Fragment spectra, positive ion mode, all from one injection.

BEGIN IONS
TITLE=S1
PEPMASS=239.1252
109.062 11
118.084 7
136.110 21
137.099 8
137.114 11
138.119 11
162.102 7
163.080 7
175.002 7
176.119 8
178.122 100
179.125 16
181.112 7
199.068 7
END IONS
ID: By mass alone: 162.102 C9H12N3+. Eluted at 303 s.

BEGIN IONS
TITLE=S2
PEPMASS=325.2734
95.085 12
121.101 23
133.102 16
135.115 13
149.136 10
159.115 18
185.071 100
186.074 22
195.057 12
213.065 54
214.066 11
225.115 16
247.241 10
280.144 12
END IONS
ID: Best ion formula, uncertain: C20H37O3+. Some main peaks are unassigned, so the spectrum may be mixed. Eluted at 276 s.

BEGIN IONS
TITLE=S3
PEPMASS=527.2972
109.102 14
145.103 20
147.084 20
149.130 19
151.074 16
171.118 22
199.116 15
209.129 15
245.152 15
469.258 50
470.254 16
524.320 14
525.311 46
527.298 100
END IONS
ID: Best ion formula, uncertain: C29H44NaO7+. This scan alone may not settle the call. Eluted at 286 s.

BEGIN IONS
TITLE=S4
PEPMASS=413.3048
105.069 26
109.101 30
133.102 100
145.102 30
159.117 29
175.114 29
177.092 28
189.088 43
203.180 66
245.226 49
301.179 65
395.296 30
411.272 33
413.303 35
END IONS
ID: The ion is C27H41O3+. This scan alone may not settle the call. Estimated probability 0.97. Eluted at 249 s.
Fragment ions: 105.069: C8H9+; 109.101: C8H13+; 133.102: C10H13+; 145.102: C11H13+; 159.117: C12H15+; 177.092: C11H13O2+; 203.180: C15H23+; 245.226: C18H29+; 301.179: C19H25O3+; 395.296: C27H39O2+; 413.303: C27H41O3+ precursor

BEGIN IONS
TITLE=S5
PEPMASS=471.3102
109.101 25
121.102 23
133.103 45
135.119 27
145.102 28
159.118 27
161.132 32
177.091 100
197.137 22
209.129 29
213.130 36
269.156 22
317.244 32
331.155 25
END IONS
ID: Best ion formula, uncertain: C29H43O5+. This scan alone may not settle the call. Eluted at 288 s.

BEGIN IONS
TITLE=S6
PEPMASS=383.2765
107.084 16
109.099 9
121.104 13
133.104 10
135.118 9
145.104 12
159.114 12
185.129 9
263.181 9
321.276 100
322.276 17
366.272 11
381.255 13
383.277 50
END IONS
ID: Best ion formula, uncertain: C20H40NaO5+. This ion alone may not settle the call. Estimated probability 0.79. Eluted at 273 s.
Fragment ions: 321.276: C19H38NaO2+; 383.277: C20H40NaO5+ precursor

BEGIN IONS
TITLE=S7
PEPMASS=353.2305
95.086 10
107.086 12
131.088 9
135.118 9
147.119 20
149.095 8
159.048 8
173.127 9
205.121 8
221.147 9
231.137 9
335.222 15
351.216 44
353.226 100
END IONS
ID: Precursor loses H2O to 335.222. By mass alone: 107.086 C8H11+, 95.086 C7H11+. Eluted at 284 s.

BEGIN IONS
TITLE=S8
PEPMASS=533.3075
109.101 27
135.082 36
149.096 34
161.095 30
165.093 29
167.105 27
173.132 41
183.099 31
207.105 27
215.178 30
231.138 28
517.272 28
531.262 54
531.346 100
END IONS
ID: Best ion formula, uncertain: C28H46NaO8+. This scan alone may not settle the call. Eluted at 256 s.

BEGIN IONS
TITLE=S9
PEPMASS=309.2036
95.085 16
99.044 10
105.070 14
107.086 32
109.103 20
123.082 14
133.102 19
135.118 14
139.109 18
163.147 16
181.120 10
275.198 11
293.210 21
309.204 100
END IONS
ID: Best ion formula, uncertain: C16H30NaO4+. This scan alone may not settle the call. Eluted at 277 s.

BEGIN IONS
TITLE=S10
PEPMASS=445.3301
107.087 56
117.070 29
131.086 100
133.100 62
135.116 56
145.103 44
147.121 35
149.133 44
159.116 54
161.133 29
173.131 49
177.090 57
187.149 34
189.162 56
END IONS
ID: Best ion formula, uncertain: C28H45O4+. Eluted at 293 s.

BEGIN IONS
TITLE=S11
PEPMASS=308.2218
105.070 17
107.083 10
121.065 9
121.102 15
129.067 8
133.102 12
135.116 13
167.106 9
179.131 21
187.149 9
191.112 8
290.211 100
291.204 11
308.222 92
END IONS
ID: Likely formula C18H29NO3 ([M+H]+, ion C18H30NO3+). Estimated probability 0.80. Eluted at 240 s.
Fragment ions: 105.070: C8H9+; 121.065: C8H9O+; 135.116: C10H15+; 167.106: C10H15O2+; 179.131: C11H17NO+•; 187.149: C14H19+; 290.211: C18H28NO2+; 308.222: C18H30NO3+ precursor

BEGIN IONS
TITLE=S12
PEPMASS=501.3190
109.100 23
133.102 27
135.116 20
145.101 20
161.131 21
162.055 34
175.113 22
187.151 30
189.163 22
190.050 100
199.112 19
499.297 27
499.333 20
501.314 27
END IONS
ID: The ion is C30H45O6+. This scan alone may not settle the call. Eluted at 290 s.

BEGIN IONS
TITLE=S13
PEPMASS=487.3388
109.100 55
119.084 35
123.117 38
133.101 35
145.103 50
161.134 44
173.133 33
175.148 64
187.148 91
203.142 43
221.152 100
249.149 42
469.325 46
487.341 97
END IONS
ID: Best ion formula, uncertain: C30H47O5+. Estimated probability 0.89. Eluted at 270 s.
Fragment ions: 109.100: C8H13+; 123.117: C9H15+; 133.101: C10H13+; 173.133: C13H17+; 175.148: C13H19+; 187.148: C14H19+; 249.149: C15H21O3+; 487.341: C30H47O5+ precursor

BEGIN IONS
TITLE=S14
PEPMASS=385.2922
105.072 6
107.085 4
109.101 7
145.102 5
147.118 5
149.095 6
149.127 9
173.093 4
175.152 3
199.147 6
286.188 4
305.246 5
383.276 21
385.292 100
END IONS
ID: By mass alone: 109.101 C8H13+, 107.085 C8H11+. Eluted at 279 s.

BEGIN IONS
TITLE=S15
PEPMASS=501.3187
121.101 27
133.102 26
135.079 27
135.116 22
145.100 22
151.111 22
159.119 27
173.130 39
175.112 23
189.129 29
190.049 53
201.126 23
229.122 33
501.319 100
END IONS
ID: The ion is C30H45O6+. This scan alone may not settle the call. Eluted at 268 s.

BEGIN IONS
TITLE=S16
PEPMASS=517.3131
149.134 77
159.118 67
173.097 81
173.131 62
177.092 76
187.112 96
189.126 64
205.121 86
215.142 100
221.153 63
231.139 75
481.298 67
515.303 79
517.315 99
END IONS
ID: The ion is C30H45O7+. This scan alone may not settle the call. Eluted at 255 s.

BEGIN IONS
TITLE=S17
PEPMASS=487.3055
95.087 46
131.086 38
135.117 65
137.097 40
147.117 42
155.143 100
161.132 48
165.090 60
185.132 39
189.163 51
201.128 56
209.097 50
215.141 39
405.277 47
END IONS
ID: Best ion formula, uncertain: C29H43O6+. This scan alone may not settle the call. Estimated probability 0.88. Eluted at 307 s.
Fragment ions: 131.086: C10H11+; 135.117: C10H15+; 147.117: C11H15+; 155.143: C10H19O+; 161.132: C12H17+; 185.132: C14H17+; 201.128: C14H17O+; 405.277: C28H37O2+

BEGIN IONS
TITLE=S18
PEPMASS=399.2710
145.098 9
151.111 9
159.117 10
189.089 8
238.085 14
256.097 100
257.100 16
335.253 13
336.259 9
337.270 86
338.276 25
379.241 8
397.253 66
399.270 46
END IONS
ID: Best ion formula, uncertain: C20H40NaO6+. This scan alone may not settle the call. Eluted at 243 s.

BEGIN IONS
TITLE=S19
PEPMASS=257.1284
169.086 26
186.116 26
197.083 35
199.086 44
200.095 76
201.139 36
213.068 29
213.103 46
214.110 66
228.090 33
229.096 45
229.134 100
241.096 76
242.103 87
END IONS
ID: Best ion formula, uncertain: C15H17N2O2+. Estimated probability 0.82. Eluted at 255 s.
Fragment ions: 197.083: C13H11NO+•; 199.086: C12H11N2O+; 200.095: C12H12N2O+•; 201.139: C13H17N2+; 213.103: C13H13N2O+; 214.110: C13H14N2O+•; 228.090: C13H12N2O2+•; 229.134: C14H17N2O+; 241.096: C14H13N2O2+

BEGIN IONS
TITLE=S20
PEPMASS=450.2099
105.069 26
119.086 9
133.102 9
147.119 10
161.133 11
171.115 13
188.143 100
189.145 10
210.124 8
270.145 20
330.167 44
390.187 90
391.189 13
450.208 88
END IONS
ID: By mass alone: 161.133 C12H17+, 133.102 C10H13+, 119.086 C9H11+, 105.069 C8H9+. Eluted at 302 s.

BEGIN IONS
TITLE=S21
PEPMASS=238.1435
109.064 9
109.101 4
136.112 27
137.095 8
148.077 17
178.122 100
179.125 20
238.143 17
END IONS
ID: Likely formula C13H19NO3 ([M+H]+, ion C13H20NO3+). Estimated probability 0.84. Eluted at 279 s.
Fragment ions: 109.064: C7H9O+; 109.101: C8H13+; 136.112: C9H14N+; 137.095: C9H13O+; 178.122: C11H16NO+; 238.143: C13H20NO3+ precursor

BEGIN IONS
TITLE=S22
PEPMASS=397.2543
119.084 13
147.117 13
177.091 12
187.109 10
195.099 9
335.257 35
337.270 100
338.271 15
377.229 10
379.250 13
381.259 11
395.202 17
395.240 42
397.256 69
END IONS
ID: By mass alone: 147.117 C11H15+. Eluted at 240 s.

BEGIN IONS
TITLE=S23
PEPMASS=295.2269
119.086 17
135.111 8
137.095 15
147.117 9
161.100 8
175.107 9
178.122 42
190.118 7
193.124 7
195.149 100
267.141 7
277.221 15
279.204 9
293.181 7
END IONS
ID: Best ion formula, uncertain: C18H31O3+. Some main peaks are unassigned, so the spectrum may be mixed. Eluted at 265 s.

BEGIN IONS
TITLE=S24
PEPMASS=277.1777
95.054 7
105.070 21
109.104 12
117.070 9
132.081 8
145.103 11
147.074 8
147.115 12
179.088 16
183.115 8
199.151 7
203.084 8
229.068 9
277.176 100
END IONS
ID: Best ion formula, uncertain: C15H26NaO3+. This scan alone may not settle the call. Eluted at 250 s.

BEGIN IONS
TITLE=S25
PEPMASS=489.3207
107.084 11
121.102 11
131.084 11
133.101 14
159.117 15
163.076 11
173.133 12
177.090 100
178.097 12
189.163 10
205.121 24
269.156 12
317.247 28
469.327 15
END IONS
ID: Best ion formula, uncertain: C29H45O6+. This scan alone may not settle the call. Estimated probability 0.75. Eluted at 288 s.
Possible structures for C29H44O6 [M+H]+ (probability): CC(=O)OC1CC(=O)OC(C)(C)C2CCC3(C)C(CCC4C(C5(C)CCC(=O)O5)CCC43C)C12C: 0.13; none of these: 0.87
Fragment ions: 121.102: C9H13+; 133.101: C10H13+; 159.117: C12H15+; 163.076: C10H11O2+; 173.133: C13H17+; 177.090: C11H13O2+; 189.163: C14H21+; 317.247: C21H33O2+

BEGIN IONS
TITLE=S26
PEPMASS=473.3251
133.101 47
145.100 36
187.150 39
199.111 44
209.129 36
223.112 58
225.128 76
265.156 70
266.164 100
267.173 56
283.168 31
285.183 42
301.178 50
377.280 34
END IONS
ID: Best ion formula, uncertain: C29H45O5+. This scan alone may not settle the call. Eluted at 247 s.

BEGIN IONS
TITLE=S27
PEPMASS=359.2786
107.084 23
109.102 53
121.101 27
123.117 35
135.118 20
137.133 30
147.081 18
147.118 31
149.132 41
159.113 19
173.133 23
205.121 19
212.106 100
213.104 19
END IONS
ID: The ion is C20H39O5+. This scan alone may not settle the call. Eluted at 241 s.

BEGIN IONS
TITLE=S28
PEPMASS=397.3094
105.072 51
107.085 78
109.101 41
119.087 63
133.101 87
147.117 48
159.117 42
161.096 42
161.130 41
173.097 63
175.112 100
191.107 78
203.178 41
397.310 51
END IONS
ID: The ion is C27H41O2+. This scan alone may not settle the call. Estimated probability 0.95. Eluted at 265 s.
Fragment ions: 107.085: C8H11+; 109.101: C8H13+; 133.101: C10H13+; 147.117: C11H15+; 159.117: C12H15+; 161.096: C11H13O+; 175.112: C12H15O+; 191.107: C12H15O2+; 397.310: C27H41O2+ precursor

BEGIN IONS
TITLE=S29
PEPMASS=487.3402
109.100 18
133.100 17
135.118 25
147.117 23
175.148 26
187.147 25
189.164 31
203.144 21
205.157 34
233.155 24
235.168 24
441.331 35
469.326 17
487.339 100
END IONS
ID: Likely formula C30H46O5 ([M+H]+, ion C30H47O5+). Eluted at 305 s.

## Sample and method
Sample origin: Atta texana
Acquired on: maXis
Method: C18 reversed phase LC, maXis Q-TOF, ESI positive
Material: fungus garden
Setting: fungus garden layer A
Extract: dichloromethane-methanol (2:1)
Dataset: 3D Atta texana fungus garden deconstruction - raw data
